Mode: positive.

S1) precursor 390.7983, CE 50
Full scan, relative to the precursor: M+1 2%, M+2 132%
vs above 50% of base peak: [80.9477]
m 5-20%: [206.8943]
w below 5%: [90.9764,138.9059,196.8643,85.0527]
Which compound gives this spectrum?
Likely inorganic or metal-containing ion. Observed at 501 s.

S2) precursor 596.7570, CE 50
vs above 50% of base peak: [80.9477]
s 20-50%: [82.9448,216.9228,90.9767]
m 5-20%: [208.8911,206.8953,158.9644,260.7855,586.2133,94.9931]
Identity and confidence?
Likely inorganic or metal-containing ion. Observed at 502 s.

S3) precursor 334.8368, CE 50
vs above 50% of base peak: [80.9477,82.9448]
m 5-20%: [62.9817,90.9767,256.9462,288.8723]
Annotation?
Likely inorganic or metal-containing ion. A better scan would help confirm this. Observed at 502 s.

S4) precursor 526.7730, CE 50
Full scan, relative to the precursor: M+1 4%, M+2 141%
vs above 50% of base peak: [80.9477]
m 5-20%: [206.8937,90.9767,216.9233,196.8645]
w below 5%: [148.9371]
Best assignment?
Likely inorganic or metal-containing ion. Observed at 502 s.

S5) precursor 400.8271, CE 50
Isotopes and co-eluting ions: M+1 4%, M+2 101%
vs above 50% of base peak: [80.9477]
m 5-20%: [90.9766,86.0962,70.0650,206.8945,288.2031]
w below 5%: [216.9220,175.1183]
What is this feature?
Likely inorganic or metal-containing ion. Observed at 502 s.

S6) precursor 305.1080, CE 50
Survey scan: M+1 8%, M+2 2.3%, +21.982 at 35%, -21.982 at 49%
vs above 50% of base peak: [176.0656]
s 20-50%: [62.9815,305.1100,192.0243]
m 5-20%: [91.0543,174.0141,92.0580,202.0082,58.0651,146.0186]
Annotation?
Precursor loses C5H7NO3 to 176.0656. Small ions: 91.0543 C7H7+, 58.0651 C3H8N+. Commonly read as 91.0543 (benzyl or tropylium), though other structures fit. Observed at 502 s.

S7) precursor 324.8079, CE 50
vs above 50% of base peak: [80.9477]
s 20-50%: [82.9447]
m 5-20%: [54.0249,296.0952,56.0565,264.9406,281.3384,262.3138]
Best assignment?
Likely inorganic or metal-containing ion. A better scan would help confirm this. Observed at 502 s.

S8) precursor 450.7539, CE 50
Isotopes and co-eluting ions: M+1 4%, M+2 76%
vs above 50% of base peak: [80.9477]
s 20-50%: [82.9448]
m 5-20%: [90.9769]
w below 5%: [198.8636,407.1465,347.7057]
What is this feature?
Likely inorganic or metal-containing ion. Observed at 502 s.

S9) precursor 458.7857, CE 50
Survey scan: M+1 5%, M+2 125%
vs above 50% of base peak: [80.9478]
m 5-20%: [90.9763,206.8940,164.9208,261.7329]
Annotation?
Likely inorganic or metal-containing ion. Observed at 502 s.

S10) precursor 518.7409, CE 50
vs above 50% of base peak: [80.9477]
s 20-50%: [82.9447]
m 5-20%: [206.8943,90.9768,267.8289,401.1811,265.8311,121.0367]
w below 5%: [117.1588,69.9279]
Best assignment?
Likely inorganic or metal-containing ion. Observed at 503 s.

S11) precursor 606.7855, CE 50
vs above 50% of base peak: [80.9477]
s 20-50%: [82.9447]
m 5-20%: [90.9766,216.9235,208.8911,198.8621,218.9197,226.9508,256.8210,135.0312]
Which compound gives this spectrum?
Likely inorganic or metal-containing ion. Observed at 503 s.

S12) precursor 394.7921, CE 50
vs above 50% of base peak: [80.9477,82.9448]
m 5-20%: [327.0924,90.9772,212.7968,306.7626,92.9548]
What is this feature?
Likely inorganic or metal-containing ion. Observed at 503 s.

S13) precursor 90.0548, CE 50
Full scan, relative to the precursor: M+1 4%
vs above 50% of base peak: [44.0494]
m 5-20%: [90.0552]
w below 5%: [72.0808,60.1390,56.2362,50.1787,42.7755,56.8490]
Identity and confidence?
[M+H]+ of C3H7NO2; best candidate, uncertain: Alanine, CC(N)C(=O)O. Observed at 503 s.
Ranked candidates for C3H7NO2 [M+H]+: Alanine, CC(N)C(=O)O (51%); Sarcosine, CNCC(=O)O (13%); none of these (36%)
Peak assignments: 44.0494: C2H6N+ (loss of CH2O2); 90.0552: C3H8NO2+ (precursor)

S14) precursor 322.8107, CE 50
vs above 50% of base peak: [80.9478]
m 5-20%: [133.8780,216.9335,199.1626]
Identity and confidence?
Likely inorganic or metal-containing ion. Observed at 503 s.

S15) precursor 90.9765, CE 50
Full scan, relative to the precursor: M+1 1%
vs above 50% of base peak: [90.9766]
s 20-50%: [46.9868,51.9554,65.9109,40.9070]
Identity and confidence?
Likely inorganic or metal-containing ion. Observed at 503 s.

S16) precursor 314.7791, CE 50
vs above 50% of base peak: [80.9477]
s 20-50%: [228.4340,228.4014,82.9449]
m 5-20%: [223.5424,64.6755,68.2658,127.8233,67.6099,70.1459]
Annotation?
Likely inorganic or metal-containing ion. Observed at 503 s.

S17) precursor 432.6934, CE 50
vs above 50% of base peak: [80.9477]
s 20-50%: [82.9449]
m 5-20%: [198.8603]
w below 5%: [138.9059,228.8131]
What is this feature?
Likely inorganic or metal-containing ion. A better scan would help confirm this. Observed at 503 s.

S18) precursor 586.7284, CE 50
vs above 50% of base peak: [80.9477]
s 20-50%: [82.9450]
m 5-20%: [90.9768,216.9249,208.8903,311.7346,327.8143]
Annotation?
Likely inorganic or metal-containing ion. Observed at 504 s.

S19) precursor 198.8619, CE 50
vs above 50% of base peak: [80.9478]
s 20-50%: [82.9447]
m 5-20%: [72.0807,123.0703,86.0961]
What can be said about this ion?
Likely inorganic or metal-containing ion. A better scan would help confirm this. Observed at 504 s.

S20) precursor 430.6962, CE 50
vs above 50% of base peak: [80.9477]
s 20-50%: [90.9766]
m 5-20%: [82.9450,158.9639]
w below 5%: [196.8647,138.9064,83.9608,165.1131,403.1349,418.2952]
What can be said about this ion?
Likely inorganic or metal-containing ion. Observed at 504 s.

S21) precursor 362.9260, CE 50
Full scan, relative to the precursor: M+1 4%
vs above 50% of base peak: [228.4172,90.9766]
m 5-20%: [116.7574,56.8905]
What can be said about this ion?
Reads as salt cluster ion (C5H5O10Na6+). A better scan would help confirm this. Observed at 504 s.

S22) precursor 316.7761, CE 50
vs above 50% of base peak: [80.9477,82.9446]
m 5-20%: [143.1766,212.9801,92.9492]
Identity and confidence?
Likely inorganic or metal-containing ion. Observed at 504 s.

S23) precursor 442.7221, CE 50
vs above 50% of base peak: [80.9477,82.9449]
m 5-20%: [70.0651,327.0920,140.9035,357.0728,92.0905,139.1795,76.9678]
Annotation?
Likely inorganic or metal-containing ion. Observed at 504 s.

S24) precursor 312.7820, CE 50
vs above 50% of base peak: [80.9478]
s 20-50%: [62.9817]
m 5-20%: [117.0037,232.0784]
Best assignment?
Reads as salt cluster ion (Cl5Na6+). Observed at 504 s.

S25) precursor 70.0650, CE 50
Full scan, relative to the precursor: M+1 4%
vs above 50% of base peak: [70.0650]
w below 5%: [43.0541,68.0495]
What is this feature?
The ion is C4H8N+. May be an in-source fragment. Observed at 505 s.
Peak assignments: 43.0541: C3H7+ (loss of HCN); 70.0650: C4H8N+ (precursor)

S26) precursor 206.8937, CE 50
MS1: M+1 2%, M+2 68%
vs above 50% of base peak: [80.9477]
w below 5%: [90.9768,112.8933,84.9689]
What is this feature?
Likely inorganic or metal-containing ion. Observed at 505 s.

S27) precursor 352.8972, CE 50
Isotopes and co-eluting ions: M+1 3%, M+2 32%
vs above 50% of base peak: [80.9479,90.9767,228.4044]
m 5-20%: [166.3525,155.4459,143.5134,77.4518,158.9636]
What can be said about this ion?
Likely inorganic or metal-containing ion. Observed at 505 s.

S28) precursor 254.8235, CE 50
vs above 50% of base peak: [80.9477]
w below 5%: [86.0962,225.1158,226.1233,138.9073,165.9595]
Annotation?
Likely inorganic or metal-containing ion. Observed at 505 s.

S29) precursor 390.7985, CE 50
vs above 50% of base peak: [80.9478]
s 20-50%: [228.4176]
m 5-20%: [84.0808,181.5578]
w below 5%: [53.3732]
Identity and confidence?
Likely inorganic or metal-containing ion. A better scan would help confirm this. Observed at 506 s.

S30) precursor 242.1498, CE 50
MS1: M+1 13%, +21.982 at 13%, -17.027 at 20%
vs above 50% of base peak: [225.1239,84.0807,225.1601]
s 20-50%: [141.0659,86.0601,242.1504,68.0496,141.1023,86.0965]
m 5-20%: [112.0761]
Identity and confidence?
C11H20N3O3+; most likely C11H19N3O3 as [M+H]+. No structure assigned. Observed at 506 s.
Ranked candidates for C11H19N3O3 [M+H]+: NCCCCC1NC(=O)C2CC(O)CN2C1=O (in silico) (12%); none of these (88%)
Peak assignments: 68.0496: C4H6N+; 84.0807: C5H10N+; 86.0601: C4H8NO+; 86.0965: C5H12N+; 112.0761: C6H10NO+; 141.0659: C6H9N2O2+; 141.1023: C7H13N2O+; 225.1239: C11H17N2O3+ (loss of NH3); 242.1504: C11H20N3O3+ (precursor)

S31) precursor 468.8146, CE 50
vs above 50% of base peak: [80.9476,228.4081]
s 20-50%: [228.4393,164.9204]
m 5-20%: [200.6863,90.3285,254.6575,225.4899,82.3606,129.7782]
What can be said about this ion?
Likely inorganic or metal-containing ion. A better scan would help confirm this. Observed at 506 s.

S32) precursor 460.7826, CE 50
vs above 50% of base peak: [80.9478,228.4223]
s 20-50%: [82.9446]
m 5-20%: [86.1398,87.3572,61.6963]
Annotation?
Likely inorganic or metal-containing ion. A better scan would help confirm this. Observed at 506 s.

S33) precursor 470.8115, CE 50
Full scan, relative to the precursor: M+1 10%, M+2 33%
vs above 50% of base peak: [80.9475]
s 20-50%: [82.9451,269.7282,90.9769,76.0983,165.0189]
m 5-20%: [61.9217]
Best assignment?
Likely inorganic or metal-containing ion. Observed at 506 s.

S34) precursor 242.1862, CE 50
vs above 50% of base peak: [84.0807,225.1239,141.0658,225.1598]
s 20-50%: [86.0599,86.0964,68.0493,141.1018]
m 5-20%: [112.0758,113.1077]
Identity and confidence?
C12H24N3O2+; most likely C12H23N3O2 as [M+H]+. No structure assigned. The spectrum may be mixed. Observed at 507 s.
Ranked candidates for C12H23N3O2 [M+H]+: 3-(4-aminobutyl)-6-(2-methylpropyl)piperazine-2,5-dione, CC(C)CC1NC(=O)C(CCCCN)NC1=O (29%); 3-(4-aminobutyl)-6-[(2S)-butan-2-yl]piperazine-2,5-dione, CCC(C)C1NC(=O)C(CCCCN)NC1=O (in silico) (9%); none of these (62%)
Peak assignments: 68.0493: C4H6N+; 84.0807: C5H10N+; 86.0599: C4H8NO+; 86.0964: C5H12N+; 112.0758: C6H10NO+; 113.1077: C6H13N2+; 141.0658: C6H9N2O2+; 141.1018: C7H13N2O+; 225.1598: C12H21N2O2+ (loss of NH3)

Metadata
Organism or sample type: Escherichia coli
Instrument: Thermo Orbitrap Exploris 240
Sample metadata: strain: clinical isolate; time: 0 h; material: culture supernatant; dose: 4x MIC
Dataset: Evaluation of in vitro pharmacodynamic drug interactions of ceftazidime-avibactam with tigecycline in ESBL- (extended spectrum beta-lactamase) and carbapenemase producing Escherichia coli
